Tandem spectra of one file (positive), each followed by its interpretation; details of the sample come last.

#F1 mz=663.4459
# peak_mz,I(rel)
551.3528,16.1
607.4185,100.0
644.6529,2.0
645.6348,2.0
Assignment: Composition C42H64O4P+; not identified further. A better scan would help confirm this. Some main peaks are unassigned, so the spectrum may be mixed. Elutes at 3959 s.

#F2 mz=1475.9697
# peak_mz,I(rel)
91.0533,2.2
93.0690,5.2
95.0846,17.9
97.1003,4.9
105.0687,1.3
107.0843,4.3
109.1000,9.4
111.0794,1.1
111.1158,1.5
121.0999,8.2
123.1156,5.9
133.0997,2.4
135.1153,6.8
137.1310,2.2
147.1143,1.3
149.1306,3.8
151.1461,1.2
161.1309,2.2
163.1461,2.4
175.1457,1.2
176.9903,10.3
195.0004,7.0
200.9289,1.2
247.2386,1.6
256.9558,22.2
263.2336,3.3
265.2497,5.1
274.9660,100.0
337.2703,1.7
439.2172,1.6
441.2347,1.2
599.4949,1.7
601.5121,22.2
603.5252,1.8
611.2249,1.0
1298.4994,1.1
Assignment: By mass alone: 135.1153 C10H15+, 123.1156 C9H15+, 121.0999 C9H13+, 109.1000 C8H13+, 95.0846 C7H11+, 93.0690 C7H9+. No confident formula. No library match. Elutes at 3959 s.

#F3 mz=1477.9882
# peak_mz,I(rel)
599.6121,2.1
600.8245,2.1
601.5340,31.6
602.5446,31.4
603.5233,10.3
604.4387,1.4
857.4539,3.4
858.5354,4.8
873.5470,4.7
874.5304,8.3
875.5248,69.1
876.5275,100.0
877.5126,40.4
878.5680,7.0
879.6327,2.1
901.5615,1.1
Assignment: Best ion formula, uncertain: C81H146NaO17P2+. What was isolated is the M+2 isotope of that ion. Elutes at 3960 s.

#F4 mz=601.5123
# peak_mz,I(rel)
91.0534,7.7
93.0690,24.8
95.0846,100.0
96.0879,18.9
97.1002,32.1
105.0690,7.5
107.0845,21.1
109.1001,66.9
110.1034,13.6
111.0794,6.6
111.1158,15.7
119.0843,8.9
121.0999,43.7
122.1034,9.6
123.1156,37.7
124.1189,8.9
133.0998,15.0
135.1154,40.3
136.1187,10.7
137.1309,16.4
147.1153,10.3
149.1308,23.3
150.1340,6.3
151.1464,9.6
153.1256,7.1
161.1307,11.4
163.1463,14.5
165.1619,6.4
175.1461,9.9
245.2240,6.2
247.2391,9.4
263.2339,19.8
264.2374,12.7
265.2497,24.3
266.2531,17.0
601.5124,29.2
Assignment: Ion C39H69O4+, likely [M+H-H2O]+ of C39H70O5; structure open. Elutes at 3963 s.
Assigned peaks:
  91.0534 C7H7+
  93.0690 C7H9+
  95.0846 C7H11+
  97.1002 C7H13+
  105.0690 C8H9+
  107.0845 C8H11+
  109.1001 C8H13+
  111.0794 C7H11O+
  111.1158 C8H15+
  119.0843 C9H11+
  121.0999 C9H13+
  123.1156 C9H15+
  133.0998 C10H13+
  135.1154 C10H15+
  137.1309 C10H17+
  147.1153 C11H15+
  149.1308 C11H17+
  151.1464 C11H19+
  153.1256 C10H17O+
  161.1307 C12H17+
  163.1463 C12H19+
  165.1619 C12H21+
  175.1461 C13H19+
  245.2240 C18H29+
  247.2391 C18H31+
  263.2339 C18H31O+
  265.2497 C18H33O+
  601.5124 C39H69O4+ (precursor)

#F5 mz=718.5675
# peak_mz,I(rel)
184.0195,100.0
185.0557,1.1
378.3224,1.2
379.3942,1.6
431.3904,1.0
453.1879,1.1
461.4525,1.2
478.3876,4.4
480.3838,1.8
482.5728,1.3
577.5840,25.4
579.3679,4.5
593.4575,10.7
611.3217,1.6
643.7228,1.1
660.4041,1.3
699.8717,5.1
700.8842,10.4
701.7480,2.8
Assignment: Best ion formula, uncertain: C40H81NO7P+. A better scan would help confirm this. Some main peaks are unassigned, so the spectrum may be mixed. Elutes at 3964 s.

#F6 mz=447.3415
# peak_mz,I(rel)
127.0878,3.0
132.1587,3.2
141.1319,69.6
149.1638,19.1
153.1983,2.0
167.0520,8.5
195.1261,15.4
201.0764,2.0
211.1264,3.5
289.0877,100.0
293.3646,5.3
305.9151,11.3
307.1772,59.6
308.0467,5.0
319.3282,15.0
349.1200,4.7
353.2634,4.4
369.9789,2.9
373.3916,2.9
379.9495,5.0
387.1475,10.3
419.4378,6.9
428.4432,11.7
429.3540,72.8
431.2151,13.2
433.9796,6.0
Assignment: Best ion formula, uncertain: C28H47O4+. A better scan would help confirm this. Some main peaks are unassigned, so the spectrum may be mixed. Elutes at 3968 s.

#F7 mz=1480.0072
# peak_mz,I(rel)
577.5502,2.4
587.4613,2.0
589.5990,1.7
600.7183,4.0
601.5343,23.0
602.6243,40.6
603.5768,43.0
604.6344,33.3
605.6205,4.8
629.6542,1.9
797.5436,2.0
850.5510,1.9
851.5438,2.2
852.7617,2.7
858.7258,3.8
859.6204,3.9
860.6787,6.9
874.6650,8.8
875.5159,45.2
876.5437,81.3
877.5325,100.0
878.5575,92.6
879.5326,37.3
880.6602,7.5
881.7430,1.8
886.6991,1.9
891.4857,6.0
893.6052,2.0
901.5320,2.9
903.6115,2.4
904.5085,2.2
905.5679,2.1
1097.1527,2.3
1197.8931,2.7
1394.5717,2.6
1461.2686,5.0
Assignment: Best ion formula, uncertain: C81H150NaO17P2+. A better scan would help confirm this. Some main peaks are unassigned, so the spectrum may be mixed. Elutes at 3987 s.

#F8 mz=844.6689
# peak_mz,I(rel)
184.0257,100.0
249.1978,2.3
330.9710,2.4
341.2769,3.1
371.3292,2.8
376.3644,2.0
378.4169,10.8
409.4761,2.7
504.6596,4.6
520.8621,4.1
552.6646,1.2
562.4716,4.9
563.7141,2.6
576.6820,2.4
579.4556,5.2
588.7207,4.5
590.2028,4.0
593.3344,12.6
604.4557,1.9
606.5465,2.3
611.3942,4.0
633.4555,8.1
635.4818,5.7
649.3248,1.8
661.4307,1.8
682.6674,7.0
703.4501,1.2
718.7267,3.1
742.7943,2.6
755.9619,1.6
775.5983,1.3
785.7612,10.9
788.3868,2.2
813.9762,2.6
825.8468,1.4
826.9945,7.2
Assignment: Best ion formula, uncertain: C48H95NO8P+. A better scan would help confirm this. Elutes at 3989 s.
Assigned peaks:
  184.0257 C8H9O3P+•

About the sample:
Organism: Homo sapiens
MS platform: LTQ Orbitrap Velos
Treatment: pandemic H1N1 influenza virus (Cal04)
Extract: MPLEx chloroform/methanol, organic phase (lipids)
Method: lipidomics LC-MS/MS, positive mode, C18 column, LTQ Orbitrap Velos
Material: cultured lung cells, lipid extract
Time: 12 h
Strain: Calu-3
Project: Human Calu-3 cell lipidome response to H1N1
